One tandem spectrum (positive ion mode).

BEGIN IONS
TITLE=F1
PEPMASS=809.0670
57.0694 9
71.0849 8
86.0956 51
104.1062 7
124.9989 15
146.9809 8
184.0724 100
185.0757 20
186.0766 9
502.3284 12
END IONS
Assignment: By mass alone: 104.1062 C5H14NO+, 86.0956 C5H12N+, 71.0849 C5H11+, 57.0694 C4H9+. It comes off at 17.0 min.

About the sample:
Organism: Homo sapiens
Mass spectrometer: Orbitrap Fusion Lumos
Study design: Reference plasma materials (RM 8231 Frozen Human Plasma Suite and SRM 1950) were analysed by LC-MS metabolomics for quality assurance. The suite has several plasma materials measured in replicate, with experimental blanks.
Run details: material: plasma (NIST RM 8231 suite); method: C18 HSS T3, positive mode; group: suite 3 material A; extract: cold ethanol protein precipitation
Title: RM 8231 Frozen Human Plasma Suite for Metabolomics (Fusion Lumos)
